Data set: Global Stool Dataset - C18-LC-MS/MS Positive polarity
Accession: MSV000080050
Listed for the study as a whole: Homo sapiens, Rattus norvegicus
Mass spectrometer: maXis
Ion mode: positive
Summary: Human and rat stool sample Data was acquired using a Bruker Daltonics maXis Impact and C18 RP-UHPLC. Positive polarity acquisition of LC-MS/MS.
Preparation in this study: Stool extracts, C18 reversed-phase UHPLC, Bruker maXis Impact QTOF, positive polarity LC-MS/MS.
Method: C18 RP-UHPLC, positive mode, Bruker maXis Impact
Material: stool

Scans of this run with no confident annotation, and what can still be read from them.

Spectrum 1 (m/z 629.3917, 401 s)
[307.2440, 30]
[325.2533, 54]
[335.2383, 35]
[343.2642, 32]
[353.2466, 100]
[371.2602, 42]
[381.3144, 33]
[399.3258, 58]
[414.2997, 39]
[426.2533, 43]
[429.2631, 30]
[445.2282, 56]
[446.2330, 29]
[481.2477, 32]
The ion is C33H57O11+. A better scan would help confirm this. Much of the strong signal is not assigned to this ion.

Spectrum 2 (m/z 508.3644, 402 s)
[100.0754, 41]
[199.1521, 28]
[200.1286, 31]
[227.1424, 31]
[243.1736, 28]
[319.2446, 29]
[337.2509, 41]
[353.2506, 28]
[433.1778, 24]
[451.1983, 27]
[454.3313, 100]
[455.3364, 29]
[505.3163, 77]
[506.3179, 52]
Best ion formula, uncertain: C29H50NO6+. Much of the strong signal is not assigned to this ion.

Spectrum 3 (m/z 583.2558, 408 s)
[135.1278, 12]
[286.1231, 11] C20H16NO+
[297.1222, 100] C17H17N2O3+
[298.1264, 17]
[299.1374, 17] C17H19N2O3+
[327.1218, 12]
[340.0969, 11] C22H14NO3+
[457.1716, 12] C27H25N2O5+ loss of C6H10N2O
[463.2074, 12] C28H31O6+ loss of C5H4N4
[477.2133, 14]
[483.7576, 12]
[556.2792, 13]
[565.2478, 12]
[583.2542, 38] C33H35N4O6+ (precursor)
C33H35N4O6+; most likely C33H34N4O6 as [M+H]+. No structure assigned.

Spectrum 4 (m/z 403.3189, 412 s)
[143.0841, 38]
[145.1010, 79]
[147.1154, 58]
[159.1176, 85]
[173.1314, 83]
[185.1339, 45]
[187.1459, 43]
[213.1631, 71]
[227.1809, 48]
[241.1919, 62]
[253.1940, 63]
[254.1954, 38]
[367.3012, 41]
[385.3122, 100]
The ion is C26H43O3+. A better scan would help confirm this.

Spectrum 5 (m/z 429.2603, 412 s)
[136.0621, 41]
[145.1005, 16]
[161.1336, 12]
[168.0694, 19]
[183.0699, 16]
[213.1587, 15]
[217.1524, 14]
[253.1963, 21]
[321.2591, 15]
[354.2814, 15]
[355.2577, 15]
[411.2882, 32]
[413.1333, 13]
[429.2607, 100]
Best ion formula, uncertain: C24H38NaO5+. A better scan would help confirm this. Much of the strong signal is not assigned to this ion.

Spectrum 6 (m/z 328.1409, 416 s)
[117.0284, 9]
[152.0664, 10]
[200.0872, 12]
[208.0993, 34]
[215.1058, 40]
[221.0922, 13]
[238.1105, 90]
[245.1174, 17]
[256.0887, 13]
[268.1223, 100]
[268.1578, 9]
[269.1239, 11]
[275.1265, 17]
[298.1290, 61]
Mass differences fit CH2O to 298.1290.

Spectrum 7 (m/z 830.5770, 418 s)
[335.2359, 5] C24H31O+
[353.2465, 100] C24H33O2+
[354.2485, 34]
[355.2562, 5]
[371.2571, 44] C24H35O3+
[372.2598, 9]
[389.2667, 24] C24H37O4+
[390.2699, 5]
[405.2622, 6] C24H37O5+
[424.3044, 5] C24H42NO5+
[429.2574, 20] C33H33+
[2M+NH4]+ of C24H38O5; a weak lead is 3-alpha-7-beta-12-keto, CC(CCC(=O)O)C1CCC2C3C(O)CC4CC(O)CCC4(C)C3CC(=O)C12C or something close to it. Likely class: Steroids and steroid derivatives. This ion alone may not settle the call.

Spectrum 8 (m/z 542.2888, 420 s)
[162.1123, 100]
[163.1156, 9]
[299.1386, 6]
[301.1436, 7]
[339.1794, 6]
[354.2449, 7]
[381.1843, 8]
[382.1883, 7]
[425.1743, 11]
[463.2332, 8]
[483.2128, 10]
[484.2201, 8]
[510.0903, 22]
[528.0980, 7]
Mass differences fit C3H9N to 483.2128. Small ions: 162.1123 C7H16NO3+.
